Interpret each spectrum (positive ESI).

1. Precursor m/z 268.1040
TOP, above 60% of base peak	136.062 [C5H6N5+ (C5H8O4 lost)]
LOW, below 5%	61.224, 94.274, 145.392, 238.392
Result: Tentatively Adenosine, Nc1ncnc2c1ncn2C1OC(CO)C(O)C1O or a related isomer (C10H13N5O4, [M+H]+). A better scan would help confirm this. Elutes at 190 s. Energy setting: 40.
Possible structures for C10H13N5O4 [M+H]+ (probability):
- 0.34 Adenosine, Nc1ncnc2c1ncn2C1OC(CO)C(O)C1O
- 0.05 2-(hydroxymethyl)-5-(2-imino-1H-purin-9-yl)oxolane-3,4-diol, N=c1nc2c(c[nH]1)ncn2C1OC(CO)C(O)C1O
- 0.61 something else

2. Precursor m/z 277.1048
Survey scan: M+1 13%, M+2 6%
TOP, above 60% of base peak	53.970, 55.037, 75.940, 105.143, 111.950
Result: Ion formula C10H22KO6+; adduct and structure open. Another ion of the same compound would help confirm this. Some main peaks are unassigned, so the spectrum may be mixed. Elutes at 247 s. Energy setting: 40.

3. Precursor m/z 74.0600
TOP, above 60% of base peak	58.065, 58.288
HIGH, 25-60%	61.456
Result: Ion formula C3H8NO+; adduct and structure open. A better scan would help confirm this. Some main peaks are unassigned, so the spectrum may be mixed. The spectrum may be mixed. Elutes at 251 s. Energy setting: 40.

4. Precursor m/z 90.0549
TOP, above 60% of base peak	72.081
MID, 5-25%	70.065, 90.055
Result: Ion formula C3H8NO2+; adduct and structure open. Some main peaks are unassigned, so the spectrum may be mixed. Elutes at 190 s. Energy setting: 40.

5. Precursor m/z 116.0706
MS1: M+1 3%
TOP, above 60% of base peak	70.065 [C4H8N+ (CH2O2 lost)]
HIGH, 25-60%	116.071 [C5H10NO2+ (precursor)]
LOW, below 5%	58.065
Result: Tentatively Proline, O=C(O)C1CCCN1 (C5H9NO2, [M+H]+). Elutes at 192 s. Energy setting: 40.
Possible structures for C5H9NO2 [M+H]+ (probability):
- 0.61 Proline, O=C(O)C1CCCN1
- 0.39 something else

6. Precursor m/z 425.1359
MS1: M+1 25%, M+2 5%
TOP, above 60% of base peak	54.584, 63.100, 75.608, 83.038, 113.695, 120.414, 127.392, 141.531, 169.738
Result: Best ion formula, uncertain: C22H26KO6+. Another ion of the same compound would help confirm this. Some main peaks are unassigned, so the spectrum may be mixed. Elutes at 187 s. Energy setting: 40.

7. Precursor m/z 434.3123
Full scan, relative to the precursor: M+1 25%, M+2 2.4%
TOP, above 60% of base peak	59.061 [C2H7N2+]
Result: Best ion formula, uncertain: C23H40N5O3+. Another ion of the same compound would help confirm this. Elutes at 201 s. Energy setting: 40.

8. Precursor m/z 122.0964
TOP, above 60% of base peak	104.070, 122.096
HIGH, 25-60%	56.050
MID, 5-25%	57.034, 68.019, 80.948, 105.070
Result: Ion formula C8H12N+; adduct and structure open. The spectrum may be mixed. Elutes at 201 s. Energy setting: 40.

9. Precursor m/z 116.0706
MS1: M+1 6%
TOP, above 60% of base peak	70.065 [C4H8N+ (CH2O2 lost)]
HIGH, 25-60%	116.071 [C5H10NO2+ (precursor)]
LOW, below 5%	58.065
Result: Tentatively Proline, O=C(O)C1CCCN1 (C5H9NO2, [M+H]+). Class: Carboxylic acids and derivatives. Elutes at 244 s. Energy setting: 40.
Possible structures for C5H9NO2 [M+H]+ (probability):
- 0.61 Proline, O=C(O)C1CCCN1
- 0.39 something else

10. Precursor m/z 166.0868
TOP, above 60% of base peak	120.081 [C8H10N+ phenylalanine immonium]
MID, 5-25%	52.996, 110.985, 124.087
Result: Likely Phenylalanine, NC(Cc1ccccc1)C(=O)O (C9H11NO2, [M+H]+). A better scan would help confirm this. Elutes at 183 s. Energy setting: 40.
Possible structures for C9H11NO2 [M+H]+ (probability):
- 0.79 Phenylalanine, NC(Cc1ccccc1)C(=O)O
- 0.21 something else

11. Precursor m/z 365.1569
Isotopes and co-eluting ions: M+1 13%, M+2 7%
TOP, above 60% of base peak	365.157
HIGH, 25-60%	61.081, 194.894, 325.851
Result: Ion formula C14H30KO8+; adduct and structure open. Another ion of the same compound would help confirm this. Elutes at 244 s. Energy setting: 40.

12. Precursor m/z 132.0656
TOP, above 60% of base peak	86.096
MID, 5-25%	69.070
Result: Ion formula C5H10NO3+; adduct and structure open. A better scan would help confirm this. Some main peaks are unassigned, so the spectrum may be mixed. The spectrum may be mixed. Elutes at 232 s. Energy setting: 40.

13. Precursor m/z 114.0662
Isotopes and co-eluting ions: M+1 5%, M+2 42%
TOP, above 60% of base peak	114.066 [C4H8N3O+ (precursor)]
MID, 5-25%	86.071 [C3H8N3+ (CO lost)]
LOW, below 5%	52.021, 69.070, 72.045 [C3H6NO+ (CH2N2 lost)], 79.054, 96.081
Result: Tentatively Creatinine, CN1CC(=O)NC1=N or a related isomer (C4H7N3O, [M+H]+). Class: Carboxylic acids and derivatives. Elutes at 228 s. Energy setting: 40.
Possible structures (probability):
- 0.26 Creatinine, CN1CC(=O)NC1=N as [M+H]+
- 0.07 Creatine, CN(CC(=O)O)C(=N)N as [M+H-H2O]+
- 0.67 something else

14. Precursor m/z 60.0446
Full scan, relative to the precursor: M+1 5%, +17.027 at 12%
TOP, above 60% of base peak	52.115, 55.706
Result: Best ion formula, uncertain: C2H6NO+. May be an in-source fragment. Some main peaks are unassigned, so the spectrum may be mixed. Elutes at 249 s. Energy setting: 40.

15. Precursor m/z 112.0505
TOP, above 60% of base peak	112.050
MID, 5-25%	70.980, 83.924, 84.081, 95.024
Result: Ion C4H6N3O+, likely [M+H]+ of C4H5N3O; structure open. Elutes at 186 s. Energy setting: 40.

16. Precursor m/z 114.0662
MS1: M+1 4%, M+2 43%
TOP, above 60% of base peak	114.066 [C4H8N3O+ (precursor)]
MID, 5-25%	86.071 [C3H8N3+ (CO lost)]
LOW, below 5%	79.054
Result: Ion C4H8N3O+, likely [M+H]+ of C4H7N3O; structure open. A better scan would help confirm this. Elutes at 194 s. Energy setting: 40.
Possible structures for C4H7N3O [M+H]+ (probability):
- 0.26 Creatinine, CN1CC(=O)NC1=N
- 0.74 something else

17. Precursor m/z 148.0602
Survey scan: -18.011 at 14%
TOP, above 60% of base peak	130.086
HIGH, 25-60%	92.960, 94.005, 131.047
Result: Best ion formula, uncertain: C5H10NO4+. Some main peaks are unassigned, so the spectrum may be mixed. Elutes at 230 s. Energy setting: 40.

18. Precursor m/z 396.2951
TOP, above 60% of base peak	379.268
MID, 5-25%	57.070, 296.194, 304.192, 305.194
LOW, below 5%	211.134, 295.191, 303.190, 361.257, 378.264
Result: Mass differences fit NH3 to 379.268. Formula candidates: C19H42NO7+ 0.59. If right, neutral C19H38O7, [M+NH4]+. Assuming C19H42NO7+: peaks explained: 379.268 C19H39O7+, 57.070 C4H9+. Elutes at 181 s. Energy setting: 40.

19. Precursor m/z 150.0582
TOP, above 60% of base peak	56.050 [C3H6N+ (C2H6O2S lost)]
HIGH, 25-60%	90.862, 102.055 [C4H8NO2+ (CH4S lost)], 104.053 [C4H10NS+ (CH2O2 lost)], 133.032 [C5H9O2S+ (NH3 lost)]
MID, 5-25%	60.009 [CH2NO2+ (C4H10S lost)], 67.922, 79.888, 79.892
Result: Tentatively Methionine, CSCCC(N)C(=O)O (C5H11NO2S, [M+H]+). Elutes at 240 s. Energy setting: 40.
Possible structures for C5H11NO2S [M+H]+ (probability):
- 0.56 Methionine, CSCCC(N)C(=O)O
- 0.44 something else

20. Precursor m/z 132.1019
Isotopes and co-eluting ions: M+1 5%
TOP, above 60% of base peak	86.096 [C5H12N+ (CH2O2 lost)]
MID, 5-25%	69.070 [C5H9+ (CH5NO2 lost)]
LOW, below 5%	132.101 [C6H14NO2+ (precursor)]
Result: Tentatively Isoleucine, CCC(C)C(N)C(=O)O or a related isomer (C6H13NO2, [M+H]+). Elutes at 198 s. Energy setting: 40.
Possible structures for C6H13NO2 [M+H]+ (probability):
- 0.53 Isoleucine, CCC(C)C(N)C(=O)O
- 0.09 Leucine, CC(C)CC(N)C(=O)O
- 0.03 Norleucine, CCCCC(N)C(=O)O
- 0.35 something else

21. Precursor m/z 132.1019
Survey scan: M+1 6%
TOP, above 60% of base peak	86.096 [C5H12N+ (CH2O2 lost)]
MID, 5-25%	69.070 [C5H9+ (CH5NO2 lost)]
LOW, below 5%	86.060, 103.119
Result: Tentatively Isoleucine, CCC(C)C(N)C(=O)O or a related isomer (C6H13NO2, [M+H]+). Class: Carboxylic acids and derivatives. Elutes at 245 s. Energy setting: 40.
Possible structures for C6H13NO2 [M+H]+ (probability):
- 0.53 Isoleucine, CCC(C)C(N)C(=O)O
- 0.09 Leucine, CC(C)CC(N)C(=O)O
- 0.03 Norleucine, CCCCC(N)C(=O)O
- 0.35 something else

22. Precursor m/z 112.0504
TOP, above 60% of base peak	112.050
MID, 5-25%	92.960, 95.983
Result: Ion formula C4H6N3O+; adduct and structure open. A better scan would help confirm this. Elutes at 242 s. Energy setting: 40.

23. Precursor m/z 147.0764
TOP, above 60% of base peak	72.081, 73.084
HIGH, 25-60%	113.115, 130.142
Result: Tentatively Glutamine, NC(=O)CCC(N)C(=O)O or a related isomer (C5H10N2O3, [M+H]+). The spectrum may be mixed. Elutes at 230 s. Energy setting: 40.

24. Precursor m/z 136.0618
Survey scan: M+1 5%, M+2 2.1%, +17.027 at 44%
TOP, above 60% of base peak	136.062 [C5H6N5+ (precursor)]
LOW, below 5%	61.071, 119.035 [C5H3N4+ (NH3 lost)]
Result: Ion formula C5H6N5+; adduct and structure open. A better scan would help confirm this. Elutes at 232 s. Energy setting: 40.

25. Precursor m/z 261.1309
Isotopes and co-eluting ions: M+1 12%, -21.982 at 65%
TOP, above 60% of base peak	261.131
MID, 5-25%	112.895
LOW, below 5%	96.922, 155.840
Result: Ion formula C10H22NaO6+; adduct and structure open. Another ion of the same compound would help confirm this. Elutes at 257 s. Energy setting: 40.

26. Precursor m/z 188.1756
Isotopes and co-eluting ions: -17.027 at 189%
TOP, above 60% of base peak	72.081 [C4H10N+ (C5H12N2O lost)], 100.076 [C5H10NO+ (C4H12N2 lost)]
MID, 5-25%	58.090, 81.992, 94.962, 117.102 [C5H13N2O+ (C4H9N lost)], 171.149 [C9H19N2O+ (NH3 lost)], 180.117, 188.176 [C9H22N3O+ (precursor)]
Result: Likely N8-Acetylspermidine, CC(=O)NCCCCNCCCN or a close isomer (C9H21N3O, [M+H]+). Elutes at 199 s. Energy setting: 40.
Possible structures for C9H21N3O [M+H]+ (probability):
- 0.30 N1-Acetylspermidine, CC(=O)NCCCNCCCCN
- 0.06 N8-Acetylspermidine, CC(=O)NCCCCNCCCN
- 0.64 something else

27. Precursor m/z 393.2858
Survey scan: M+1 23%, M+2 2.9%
TOP, above 60% of base peak	376.259 [C21H34N3O3+ (NH3 lost)]
MID, 5-25%	57.070 [C4H9+], 209.128 [C11H17N2O2+ (C10H20N2O lost)], 292.202 [C16H26N3O2+ (C5H11NO lost)], 293.186 [C16H25N2O3+ (C5H12N2 lost)], 302.186
LOW, below 5%	218.129, 275.175, 358.248
Result: Tentatively CC(C)(C)C(=O)Nc1cc(NC(=O)C(C)(C)C)cc(NC(=O)C(C)(C)C)c1 (C21H33N3O3, [M+NH4]+). Elutes at 186 s. Energy setting: 40.
Possible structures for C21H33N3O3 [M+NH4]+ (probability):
- 0.65 CC(C)(C)C(=O)Nc1cc(NC(=O)C(C)(C)C)cc(NC(=O)C(C)(C)C)c1
- 0.05 N-[3,5-bis(2-methylbutanoylamino)phenyl]-2-methylbutanamide, CCC(C)C(=O)Nc1cc(NC(=O)C(C)CC)cc(NC(=O)C(C)CC)c1
- 0.30 something else

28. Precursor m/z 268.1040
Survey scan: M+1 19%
TOP, above 60% of base peak	136.062 [C5H6N5+ (C5H8O4 lost)]
Result: Ion formula C10H14N5O4+; adduct and structure open. A better scan would help confirm this. Elutes at 228 s. Energy setting: 40.
Possible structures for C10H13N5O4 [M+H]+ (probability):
- 0.11 2-(hydroxymethyl)-5-(2-imino-1H-purin-9-yl)oxolane-3,4-diol, N=c1nc2c(c[nH]1)ncn2C1OC(CO)C(O)C1O
- 0.06 Adenosine, Nc1ncnc2c1ncn2C1OC(CO)C(O)C1O
- 0.05 2-(6-aminopurin-9-yl)oxane-3,4,5-triol, Nc1ncnc2c1ncn2C1OCC(O)C(O)C1O
- 0.78 something else

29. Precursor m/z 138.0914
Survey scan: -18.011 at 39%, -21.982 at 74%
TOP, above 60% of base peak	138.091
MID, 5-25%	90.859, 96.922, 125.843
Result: Ion formula C8H12NO+; adduct and structure open. A better scan would help confirm this. Elutes at 244 s. Energy setting: 40.

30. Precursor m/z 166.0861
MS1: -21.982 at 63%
TOP, above 60% of base peak	120.081 [C8H10N+ (CH2O2 lost)]
MID, 5-25%	55.808, 56.616, 62.674, 63.592, 63.969, 91.423, 153.689
Result: Ion formula C9H12NO2+; adduct and structure open. A better scan would help confirm this. Elutes at 196 s. Energy setting: 40.
Possible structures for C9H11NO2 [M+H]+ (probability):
- 0.10 Phenylalanine, NC(Cc1ccccc1)C(=O)O
- 0.90 something else

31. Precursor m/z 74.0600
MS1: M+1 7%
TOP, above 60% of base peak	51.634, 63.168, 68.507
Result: Ion formula C3H8NO+; adduct and structure open. A better scan would help confirm this. Some main peaks are unassigned, so the spectrum may be mixed. Elutes at 198 s. Energy setting: 40.

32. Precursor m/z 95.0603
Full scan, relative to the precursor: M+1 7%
TOP, above 60% of base peak	54.034 [C3H4N+ (C2H3N lost)]
MID, 5-25%	95.060 [C5H7N2+ (precursor)]
LOW, below 5%	51.176, 83.377, 85.886
Result: Ion formula C5H7N2+; adduct and structure open. A better scan would help confirm this. Elutes at 192 s. Energy setting: 40.

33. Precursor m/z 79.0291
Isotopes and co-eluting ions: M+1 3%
TOP, above 60% of base peak	52.019 [C3H2N+ (HCN lost)]
MID, 5-25%	79.029 [C4H3N2+ (precursor)]
LOW, below 5%	60.752, 64.429, 64.661, 71.863
Result: Ion C4H3N2+, likely [M+H]+ of C4H2N2; structure open. A better scan would help confirm this. Elutes at 255 s. Energy setting: 40.
Possible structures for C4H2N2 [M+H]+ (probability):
- 0.11 fumaronitrile, N#CC=CC#N
- 0.89 something else

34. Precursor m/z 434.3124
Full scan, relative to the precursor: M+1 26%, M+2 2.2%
TOP, above 60% of base peak	59.061 [C2H7N2+]
Result: Ion formula C23H40N5O3+; adduct and structure open. Another ion of the same compound would help confirm this. Elutes at 233 s. Energy setting: 40.

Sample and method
Source: Homo sapiens
Mass spectrometer: Thermo Q Exactive Plus Orbitrap
Material: peripheral blood myeloid cells
Clinical group: glioblastoma
Sample metadata: chromatography: HILIC; Water''s Xbridge amide (100 x 3mm, 3.5 um); treatment: PBMC
Study: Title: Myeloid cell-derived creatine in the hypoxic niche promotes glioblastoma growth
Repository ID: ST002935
